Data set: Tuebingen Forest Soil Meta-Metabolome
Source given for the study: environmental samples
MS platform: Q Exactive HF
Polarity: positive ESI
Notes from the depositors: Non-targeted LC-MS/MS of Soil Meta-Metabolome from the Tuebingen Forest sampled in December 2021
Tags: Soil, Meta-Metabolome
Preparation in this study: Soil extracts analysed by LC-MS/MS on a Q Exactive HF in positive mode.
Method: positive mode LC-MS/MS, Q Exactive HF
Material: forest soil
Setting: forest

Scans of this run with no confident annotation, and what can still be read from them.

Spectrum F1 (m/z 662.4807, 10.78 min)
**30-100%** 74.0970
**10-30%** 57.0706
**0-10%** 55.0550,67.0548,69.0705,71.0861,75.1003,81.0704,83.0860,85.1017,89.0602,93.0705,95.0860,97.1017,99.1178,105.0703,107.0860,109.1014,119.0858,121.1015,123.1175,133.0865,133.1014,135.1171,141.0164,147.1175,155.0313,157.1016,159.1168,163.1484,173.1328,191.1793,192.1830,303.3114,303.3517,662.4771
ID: Ion formula probably C33H69NNaO10+. Another ion of the same compound would help confirm this. Estimated probability 0.54.
Assigned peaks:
57.0706 = C4H9+
71.0861 = C5H11+
74.0970 = C4H12N+
85.1017 = C6H13+
89.0602 = C4H9O2+
191.1793 = C14H23+
662.4771 = precursor

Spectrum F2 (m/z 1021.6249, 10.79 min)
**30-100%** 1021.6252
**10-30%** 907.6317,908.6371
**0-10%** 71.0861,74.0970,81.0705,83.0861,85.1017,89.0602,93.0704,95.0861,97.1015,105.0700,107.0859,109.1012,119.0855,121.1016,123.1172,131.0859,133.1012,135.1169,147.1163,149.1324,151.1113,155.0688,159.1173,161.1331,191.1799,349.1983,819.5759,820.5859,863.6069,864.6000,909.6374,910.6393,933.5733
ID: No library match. No formula scored well. Low-mass fragments fit 109.1012 C8H13+, 107.0859 C8H11+, 95.0861 C7H11+, 81.0705 C6H9+, 74.0970 C4H12N+, 71.0861 C5H11+.

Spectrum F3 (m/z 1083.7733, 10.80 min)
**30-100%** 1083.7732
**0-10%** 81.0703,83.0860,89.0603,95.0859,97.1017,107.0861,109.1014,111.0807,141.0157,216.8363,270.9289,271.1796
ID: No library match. No formula scored well. Low-mass fragments fit 111.0807 C7H11O+, 109.1014 C8H13+, 107.0861 C8H11+, 97.1017 C7H13+, 95.0859 C7H11+, 89.0603 C4H9O2+, 83.0860 C6H11+, 81.0703 C6H9+.

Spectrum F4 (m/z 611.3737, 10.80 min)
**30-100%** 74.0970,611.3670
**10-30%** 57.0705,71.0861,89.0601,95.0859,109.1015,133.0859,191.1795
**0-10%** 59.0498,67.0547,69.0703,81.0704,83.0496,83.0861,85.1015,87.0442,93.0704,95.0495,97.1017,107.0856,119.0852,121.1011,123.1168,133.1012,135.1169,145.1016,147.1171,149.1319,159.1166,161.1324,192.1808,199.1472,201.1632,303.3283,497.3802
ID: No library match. No formula scored well. Low-mass fragments fit 109.1015 C8H13+, 107.0856 C8H11+, 95.0859 C7H11+, 89.0601 C4H9O2+, 87.0442 C4H7O2+, 85.1015 C6H13+, 81.0704 C6H9+, 74.0970 C4H12N+, 69.0703 C5H9+, 67.0547 C5H7+. Possible markers: 89.0601 (polyethylene glycol unit).

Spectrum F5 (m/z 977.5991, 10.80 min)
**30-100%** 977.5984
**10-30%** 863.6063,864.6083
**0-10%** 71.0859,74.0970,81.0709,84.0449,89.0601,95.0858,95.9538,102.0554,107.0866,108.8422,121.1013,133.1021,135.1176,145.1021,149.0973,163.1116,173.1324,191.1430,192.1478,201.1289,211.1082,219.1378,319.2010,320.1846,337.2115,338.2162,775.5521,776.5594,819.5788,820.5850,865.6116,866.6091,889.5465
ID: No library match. No formula scored well. Low-mass fragments fit 163.1116 C11H15O+, 102.0554 C4H8NO2+, 84.0449 C4H6NO+, 74.0970 C4H12N+.

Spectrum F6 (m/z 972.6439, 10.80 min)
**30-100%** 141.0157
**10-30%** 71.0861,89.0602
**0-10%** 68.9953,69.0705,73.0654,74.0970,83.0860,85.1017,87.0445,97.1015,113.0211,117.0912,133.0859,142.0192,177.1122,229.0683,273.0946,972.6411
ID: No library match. No formula scored well. Low-mass fragments fit 89.0602 C4H9O2+, 85.1017 C6H13+. Possible markers: 89.0602 (polyethylene glycol unit).

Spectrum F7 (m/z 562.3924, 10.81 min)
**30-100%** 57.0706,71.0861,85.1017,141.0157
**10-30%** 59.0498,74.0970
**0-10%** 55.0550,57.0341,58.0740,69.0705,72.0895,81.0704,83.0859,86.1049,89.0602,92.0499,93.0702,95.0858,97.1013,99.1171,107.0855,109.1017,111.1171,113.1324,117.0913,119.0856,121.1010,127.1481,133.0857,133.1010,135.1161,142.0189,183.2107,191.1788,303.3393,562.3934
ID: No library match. No formula scored well. Low-mass fragments fit 117.0913 C6H13O2+, 99.1171 C7H15+, 89.0602 C4H9O2+, 85.1017 C6H13+, 74.0970 C4H12N+.

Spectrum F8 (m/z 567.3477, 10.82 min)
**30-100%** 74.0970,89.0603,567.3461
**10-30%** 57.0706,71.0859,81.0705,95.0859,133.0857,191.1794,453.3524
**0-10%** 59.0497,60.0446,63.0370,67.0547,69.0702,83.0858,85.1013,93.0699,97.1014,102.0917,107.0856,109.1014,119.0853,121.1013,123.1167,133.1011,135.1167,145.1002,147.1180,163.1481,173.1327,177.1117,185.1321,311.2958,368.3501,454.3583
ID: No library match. No formula scored well. Low-mass fragments fit 163.1481 C12H19+, 119.0853 C9H11+, 109.1014 C8H13+, 107.0856 C8H11+, 102.0917 C5H12NO+, 97.1014 C7H13+, 95.0859 C7H11+, 93.0699 C7H9+, 89.0603 C4H9O2+, 85.1013 C6H13+, 83.0858 C6H11+, 71.0859 C5H11+, 69.0702 C5H9+, 67.0547 C5H7+, 60.0446 C2H6NO+. Possible markers: 89.0603 (polyethylene glycol unit).
